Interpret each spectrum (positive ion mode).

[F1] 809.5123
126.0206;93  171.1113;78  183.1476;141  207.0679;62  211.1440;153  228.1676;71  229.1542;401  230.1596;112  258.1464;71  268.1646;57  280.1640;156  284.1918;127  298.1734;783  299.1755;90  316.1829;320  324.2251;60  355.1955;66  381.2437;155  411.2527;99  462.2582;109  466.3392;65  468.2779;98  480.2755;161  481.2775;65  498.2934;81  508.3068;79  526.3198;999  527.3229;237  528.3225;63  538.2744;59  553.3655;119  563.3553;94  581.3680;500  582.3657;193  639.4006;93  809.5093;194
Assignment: Tentative composition C39H69N8O10+. Confidence 0.58. Retention time: 267 s.
Fragment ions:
  m/z 211.1440 C11H19N2O2+
  m/z 229.1542 C11H21N2O3+
  m/z 316.1829 C9H26N5O7+
  m/z 324.2251 C12H30N5O5+
  m/z 480.2755 C18H38N7O8+
  m/z 498.2934 C23H40N5O7+
  m/z 508.3068 C20H42N7O8+
  m/z 526.3198 C20H44N7O9+
  m/z 538.2744 C26H40N3O9+
  m/z 582.3657 C31H52NO9+
  m/z 809.5093 C39H69N8O10+ (precursor)

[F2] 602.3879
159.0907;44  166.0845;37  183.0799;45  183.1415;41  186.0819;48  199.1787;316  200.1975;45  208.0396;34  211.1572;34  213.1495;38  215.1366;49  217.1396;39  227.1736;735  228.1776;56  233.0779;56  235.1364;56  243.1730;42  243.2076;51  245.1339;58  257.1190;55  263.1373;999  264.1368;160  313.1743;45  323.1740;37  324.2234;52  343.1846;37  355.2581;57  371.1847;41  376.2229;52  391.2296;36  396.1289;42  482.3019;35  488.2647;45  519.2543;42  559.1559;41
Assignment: Ion C32H52N5O6+, likely [M+H]+ of C32H51N5O6; structure open. Confidence 0.88. Retention time: 273 s.
Structure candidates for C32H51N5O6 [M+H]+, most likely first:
  11% CCC(C)C(N)C(=O)NC(C(=O)NC(C(=O)N1CCCC1C(=O)NC(Cc1ccccc1)C(=O)O)C(C)CC)C(C)CC (in silico)
  89% not listed
Fragment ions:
  m/z 183.0799 C13H11O+
  m/z 233.0779 C8H13N2O6+
  m/z 243.2076 C13H27N2O2+
  m/z 245.1339 C19H17+
  m/z 324.2234 C12H30N5O5+
  m/z 355.2581 C19H35N2O4+
  m/z 371.1847 C22H27O5+
  m/z 376.2229 C20H30N3O4+

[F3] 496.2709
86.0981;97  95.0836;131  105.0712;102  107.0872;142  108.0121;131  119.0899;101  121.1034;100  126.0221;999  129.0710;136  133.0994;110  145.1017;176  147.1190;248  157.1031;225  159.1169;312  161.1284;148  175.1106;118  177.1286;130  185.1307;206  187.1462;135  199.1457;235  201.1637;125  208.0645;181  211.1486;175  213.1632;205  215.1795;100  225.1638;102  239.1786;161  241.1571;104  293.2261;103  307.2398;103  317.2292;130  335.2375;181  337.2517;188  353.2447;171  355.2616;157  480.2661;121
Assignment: Ion C26H42NO6S+, likely [M+H]+ of C26H41NO6S; structure open. Confidence 0.78. Retention time: 274 s.
Fragment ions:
  m/z 108.0121 C2H6NO2S+
  m/z 119.0899 C6H15S+
  m/z 126.0221 C2H8NO3S+
  m/z 145.1017 C11H13+
  m/z 159.1169 C12H15+
  m/z 201.1637 C15H21+
  m/z 208.0645 C7H14NO4S+
  m/z 211.1486 C16H19+
  m/z 213.1632 C16H21+
  m/z 215.1795 C16H23+
  m/z 225.1638 C17H21+
  m/z 239.1786 C18H23+
  m/z 293.2261 C22H29+
  m/z 317.2292 C21H33S+
  m/z 335.2375 C24H31O+
  m/z 337.2517 C24H33O+
  m/z 355.2616 C24H35O2+

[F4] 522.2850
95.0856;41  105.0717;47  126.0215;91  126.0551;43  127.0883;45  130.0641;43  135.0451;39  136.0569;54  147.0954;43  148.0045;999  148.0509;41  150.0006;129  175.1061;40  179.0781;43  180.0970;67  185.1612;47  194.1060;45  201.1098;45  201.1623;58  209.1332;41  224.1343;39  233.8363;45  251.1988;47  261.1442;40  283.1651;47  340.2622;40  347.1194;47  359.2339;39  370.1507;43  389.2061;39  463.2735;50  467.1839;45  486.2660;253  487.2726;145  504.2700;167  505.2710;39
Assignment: The ion is C26H45NNaO6S+. Confidence 1.00. Retention time: 275 s.
Structure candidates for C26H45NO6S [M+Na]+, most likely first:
  11% Taurodeoxycholic acid, CC(CCC(=O)NCCS(=O)(=O)O)C1CCC2C3CCC4CC(O)CCC4(C)C3CC(O)C12C
  89% not listed
Fragment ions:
  m/z 95.0856 C7H11+
  m/z 126.0215 C2H8NO3S+
  m/z 126.0551 C6H8NO2+
  m/z 148.0045 C2H7NNaO3S+
  m/z 201.1098 C8H18NaO4+
  m/z 251.1988 C14H28NaO2+

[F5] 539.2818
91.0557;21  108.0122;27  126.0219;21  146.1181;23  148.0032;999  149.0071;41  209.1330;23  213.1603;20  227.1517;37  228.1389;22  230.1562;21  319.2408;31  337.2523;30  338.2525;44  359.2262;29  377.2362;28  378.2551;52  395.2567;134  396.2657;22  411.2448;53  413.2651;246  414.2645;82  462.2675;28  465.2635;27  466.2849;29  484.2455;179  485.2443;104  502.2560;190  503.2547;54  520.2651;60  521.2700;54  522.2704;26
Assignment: Likely Taurocholic acid, CC(CCC(=O)NCCS(=O)(=O)O)C1CCC2C3C(O)CC4CC(O)CCC4(C)C3CC(O)C12C or a close isomer (C26H45NO7S, [M+Na]+). What was isolated is the M+1 isotope of that ion. Confidence 0.83. Retention time: 278 s.

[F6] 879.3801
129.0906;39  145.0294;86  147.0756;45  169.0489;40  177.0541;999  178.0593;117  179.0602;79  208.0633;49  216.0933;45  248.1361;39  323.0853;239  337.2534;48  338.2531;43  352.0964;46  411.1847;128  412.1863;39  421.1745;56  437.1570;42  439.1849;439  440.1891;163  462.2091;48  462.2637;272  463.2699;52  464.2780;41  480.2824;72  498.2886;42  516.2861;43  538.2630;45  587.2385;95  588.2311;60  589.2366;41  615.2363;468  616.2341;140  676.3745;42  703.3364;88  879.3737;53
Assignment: Tentative composition C48H55N4O12+. Confidence 0.74. Retention time: 279 s.
Fragment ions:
  m/z 145.0294 C9H5O2+
  m/z 147.0756 C5H11N2O3+
  m/z 169.0489 C8H9O4+
  m/z 177.0541 C10H9O3+
  m/z 337.2534 C24H33O+
  m/z 338.2531 C16H36NO6+
  m/z 352.0964 C23H14NO3+
  m/z 421.1745 C24H25N2O5+
  m/z 437.1570 C20H25N2O9+
  m/z 480.2824 C22H42NO10+
  m/z 516.2861 C31H38N3O4+
  m/z 616.2341 C38H34NO7+
  m/z 676.3745 C42H50N3O5+
  m/z 879.3737 C48H55N4O12+ (precursor)

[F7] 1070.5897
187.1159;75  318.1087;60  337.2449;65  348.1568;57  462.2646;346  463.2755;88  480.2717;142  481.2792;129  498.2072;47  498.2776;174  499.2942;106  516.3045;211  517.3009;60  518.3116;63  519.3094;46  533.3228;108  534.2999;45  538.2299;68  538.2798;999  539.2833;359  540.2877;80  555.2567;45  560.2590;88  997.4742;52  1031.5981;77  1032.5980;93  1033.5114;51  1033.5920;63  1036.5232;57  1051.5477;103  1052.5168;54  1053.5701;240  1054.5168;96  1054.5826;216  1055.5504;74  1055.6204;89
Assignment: Tentative composition C52H93N3NaO14S2+. This ion alone may not settle the call. Some main peaks are unassigned, so the spectrum may be mixed. Retention time: 289 s.

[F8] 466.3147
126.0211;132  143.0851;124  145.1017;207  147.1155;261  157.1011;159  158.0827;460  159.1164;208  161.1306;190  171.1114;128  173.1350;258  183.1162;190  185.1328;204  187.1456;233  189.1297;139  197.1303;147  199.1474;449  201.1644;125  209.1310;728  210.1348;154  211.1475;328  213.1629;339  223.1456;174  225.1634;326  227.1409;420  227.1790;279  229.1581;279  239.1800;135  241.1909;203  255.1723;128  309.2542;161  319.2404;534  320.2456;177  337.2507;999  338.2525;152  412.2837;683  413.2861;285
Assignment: [M+H]+ of C26H43NO6, probably glycocholic acid, CC(CCC(=O)NCC(=O)O)C1CCC2C3C(O)CC4CC(O)CCC4(C)C3CC(O)C12C. Retention time: 296 s.

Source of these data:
Organism: Mus musculus
MS platform: maXis 4G
Study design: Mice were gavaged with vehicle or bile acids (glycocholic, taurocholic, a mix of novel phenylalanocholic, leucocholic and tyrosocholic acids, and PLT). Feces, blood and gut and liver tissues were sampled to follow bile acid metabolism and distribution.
Extract: methanol-water (7:3)
Material: stomach
Treatment: glycocholic acid gavage
Title: Bile acids gavage experiment
